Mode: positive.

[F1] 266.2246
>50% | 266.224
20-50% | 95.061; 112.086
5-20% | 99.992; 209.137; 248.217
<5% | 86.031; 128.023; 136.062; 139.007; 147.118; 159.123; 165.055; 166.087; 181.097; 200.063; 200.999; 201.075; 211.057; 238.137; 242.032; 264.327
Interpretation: Tentative composition C15H28N3O+. Retention time: 3.9 min.

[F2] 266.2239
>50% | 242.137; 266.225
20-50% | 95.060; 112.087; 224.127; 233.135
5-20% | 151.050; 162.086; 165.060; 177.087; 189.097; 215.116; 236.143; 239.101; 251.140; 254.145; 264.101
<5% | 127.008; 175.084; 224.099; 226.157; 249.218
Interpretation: The ion is C15H28N3O+. A better scan would help confirm this. Retention time: 3.9 min.

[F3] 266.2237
>50% | 266.224 [C15H28N3O+ (precursor)]
20-50% | 95.061 [C5H7N2+]; 112.088 [C5H10N3+]
5-20% | 224.126; 242.135
<5% | 83.061 [C4H7N2+]; 84.076; 85.101 [C6H13+]; 96.057; 106.074; 108.087; 113.088; 132.047; 160.063; 176.074; 177.090; 188.013; 203.103; 211.116; 218.046; 225.131; 248.214 [C15H26N3+ (H2O lost)]
Interpretation: C15H28N3O+; most likely C15H27N3O as [M+H]+. No structure assigned. (p = 0.90). Retention time: 4.0 min.
Possible structures for C15H27N3O [M+H]+ (probability): N-[2-(1H-imidazol-5-yl)ethyl]decanamide, CCCCCCCCCC(=O)NCCc1cnc[nH]1 (in silico) 4%; CCC(CC(C)(C)CC)C(=O)NCCc1cnc[nH]1 (in silico) 3%; not listed 93%

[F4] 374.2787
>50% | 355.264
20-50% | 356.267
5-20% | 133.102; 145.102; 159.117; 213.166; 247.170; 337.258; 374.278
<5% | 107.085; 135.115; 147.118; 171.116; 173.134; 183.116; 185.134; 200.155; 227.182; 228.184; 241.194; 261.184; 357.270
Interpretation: Formula candidates: C22H36N3O2+ (79% of fragment height). The first would be C22H35N3O2 as [M+H]+. Assuming C22H36N3O2+: assigned ions: 247.170 C16H23O2+, 159.117 C12H15+, 145.102 C11H13+, 133.102 C10H13+. Retention time: 4.0 min.

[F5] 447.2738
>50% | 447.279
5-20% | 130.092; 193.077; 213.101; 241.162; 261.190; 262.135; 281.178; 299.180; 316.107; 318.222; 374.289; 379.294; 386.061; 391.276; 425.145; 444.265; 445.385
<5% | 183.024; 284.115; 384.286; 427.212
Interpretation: Tentative composition C26H39O6+. Another ion of the same compound would help confirm this. Retention time: 3.9 min.

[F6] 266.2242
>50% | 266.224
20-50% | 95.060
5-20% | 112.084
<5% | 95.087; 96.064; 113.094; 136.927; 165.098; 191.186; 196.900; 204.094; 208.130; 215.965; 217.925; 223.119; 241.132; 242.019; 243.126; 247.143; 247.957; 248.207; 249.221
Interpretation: Tentative composition C15H28N3O+. Retention time: 3.9 min.

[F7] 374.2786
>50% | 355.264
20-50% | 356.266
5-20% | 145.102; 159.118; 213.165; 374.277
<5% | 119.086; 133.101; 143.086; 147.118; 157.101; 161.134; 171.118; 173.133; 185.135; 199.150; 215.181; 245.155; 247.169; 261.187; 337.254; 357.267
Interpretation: Small ions: 159.118 C12H15+, 145.102 C11H13+. Retention time: 3.9 min.

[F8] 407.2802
>50% | 371.260 [C24H35O3+ (2 H2O lost)]; 389.272 [C24H37O4+ (H2O lost)]
20-50% | 112.087; 325.248; 326.257; 353.251 [C24H33O2+ (3 H2O lost)]; 372.261; 390.273; 407.281 [C24H39O5+ (precursor)]
5-20% | 95.061; 184.124; 199.149 [C15H19+]; 213.165 [C16H21+]; 245.144; 271.169; 307.236; 308.246; 317.227 [C24H29+ (H10O5 lost)]; 335.246; 354.251; 389.226; 390.317
Interpretation: The ion is C24H39O5+. A better scan would help confirm this. (p = 0.97). Retention time: 4.0 min.

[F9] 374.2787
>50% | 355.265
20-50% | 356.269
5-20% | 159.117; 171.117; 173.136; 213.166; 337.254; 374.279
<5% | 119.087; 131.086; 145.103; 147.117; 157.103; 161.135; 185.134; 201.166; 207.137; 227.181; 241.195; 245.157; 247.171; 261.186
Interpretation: Formula candidates: C22H36N3O2+ (78% of fragment height). Small ions: 171.117 C13H15+, 159.117 C12H15+. Retention time: 3.9 min.

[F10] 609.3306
>50% | 180.102 [C10H14NO2+]; 303.170 [C17H23N2O3+]
5-20% | 124.073; 129.107; 181.100 [C14H13+]; 222.086 [C10H12N3O3+]; 238.118 [C11H16N3O3+]; 257.129 [C15H17N2O2+]; 278.913; 283.042; 287.142; 301.158 [C22H21O+]; 301.177; 304.170 [C21H22NO+]; 392.677; 463.171; 480.017; 484.244; 485.248 [C30H33N2O4+]; 609.329 [C33H45N4O7+ (precursor)]
<5% | 294.990; 507.214 [C28H31N2O7+]
Interpretation: C33H45N4O7+; most likely C33H44N4O7 as [M+H]+. No structure assigned. A better scan would help confirm this. (p = 0.81). Retention time: 3.9 min.
Possible structures for C33H44N4O7 [M+H]+ (probability): CCC1=C(C)C(Cc2[nH]c(Cc3[nH]c(CC4NC(=O)C(C)=C4CCO)c(C)c3CCC(=O)O)c(CCC(=O)O)c2C)NC1=O 25%; CC=C1C(=O)NC(Cc2[nH]c(Cc3[nH]c(=CC4NC(=O)C(C)C4CC)c(=CO)c3CCC(=O)O)c(CCC(=O)O)c2C)C1C 3%; CCC1C(=O)NC(Cc2[nH]c(Cc3[nH]c(C=C4NC(=O)C(C)C4CC)c(C)c3CCC(=O)O)c(CCC(=O)O)c2C)C1=CO 3%; not listed 69%

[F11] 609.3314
>50% | 180.101 [C10H14NO2+]; 303.171 [C17H23N2O3+]
5-20% | 121.877; 124.073; 138.094; 166.086 [C9H12NO2+]; 181.107; 287.135 [C11H19N4O5+]; 304.179; 305.173; 329.151; 345.142; 484.232 [C27H34NO7+]; 606.318
<5% | 232.097 [C13H14NO3+]; 287.833; 376.226; 409.038; 462.563; 487.195; 607.209; 607.323
Interpretation: Tentative composition C33H45N4O7+. (p = 0.52). Retention time: 3.8 min.

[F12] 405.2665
>50% | 351.231 [C24H31O2+ (3 H2O lost)]; 387.255 [C24H35O4+ (H2O lost)]
20-50% | 305.228 [C23H29+]; 323.242; 369.244 [C24H33O3+ (2 H2O lost)]; 371.255; 388.268; 389.271
5-20% | 93.071 [C7H9+]; 112.088; 143.086 [C11H11+]; 147.119; 183.121; 185.137; 195.117 [C15H15+]; 197.133 [C15H17+]; 199.146; 325.239 [C19H33O4+ (C5H4O lost)]; 353.248; 370.241; 372.267; 403.290
Interpretation: C24H37O5+; most likely C24H36O5 as [M+H]+. No structure assigned. (p = 0.82). Retention time: 4.0 min.
Possible structures for C24H36O5 [M+H]+ (probability): 3a-7,12-diketo-cholanic-acid, CC(CCC(=O)O)C1CCC2C3C(=O)CC4CC(O)CCC4(C)C3CC(=O)C12C 29%; not listed 71%

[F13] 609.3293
>50% | 180.103 [C10H14NO2+]; 303.173
5-20% | 181.102 [C14H13+]; 304.179; 484.248; 609.327 [C33H45N4O7+ (precursor)]
<5% | 124.080; 138.088; 164.070; 182.079; 182.122; 287.144 [C21H19O+]; 288.143 [C13H22NO6+]; 303.126; 305.147; 317.113 [C16H17N2O5+]; 450.388; 472.278; 485.218; 485.247; 607.232; 607.314
Interpretation: C33H45N4O7+; most likely C33H44N4O7 as [M+H]+. No structure assigned. (p = 0.83). Retention time: 3.9 min.
Possible structures for C33H44N4O7 [M+H]+ (probability): CCC1=C(C)C(Cc2[nH]c(Cc3[nH]c(CC4NC(=O)C(C)=C4CCO)c(C)c3CCC(=O)O)c(CCC(=O)O)c2C)NC1=O 30%; CC=C1C(=O)NC(Cc2[nH]c(Cc3[nH]c(=CC4NC(=O)C(C)C4CC)c(=CO)c3CCC(=O)O)c(CCC(=O)O)c2C)C1C 4%; CCC1C(=O)NC(Cc2[nH]c(Cc3[nH]c(C=C4NC(=O)C(C)C4CC)c(C)c3CCC(=O)O)c(CCC(=O)O)c2C)C1=CO 4%; not listed 62%

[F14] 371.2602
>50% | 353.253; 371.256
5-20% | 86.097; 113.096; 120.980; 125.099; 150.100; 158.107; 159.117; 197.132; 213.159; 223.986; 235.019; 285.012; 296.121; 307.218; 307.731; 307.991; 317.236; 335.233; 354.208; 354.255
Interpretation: Small ions: 159.117 C12H15+, 86.097 C5H12N+. Retention time: 3.9 min.

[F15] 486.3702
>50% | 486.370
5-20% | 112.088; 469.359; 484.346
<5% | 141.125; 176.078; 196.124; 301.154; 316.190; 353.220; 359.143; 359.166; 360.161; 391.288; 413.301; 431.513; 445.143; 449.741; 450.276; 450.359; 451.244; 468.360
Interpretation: Neutral losses: H2O to 468.360. Retention time: 3.8 min.

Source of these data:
Source: Homo sapiens
Instrument: impact
Extract: ethanol-water (9:1)
Method: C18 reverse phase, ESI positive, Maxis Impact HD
Clinical group: healthy
Time: day 2
Material: feces
Dataset: Malawi Legume Study
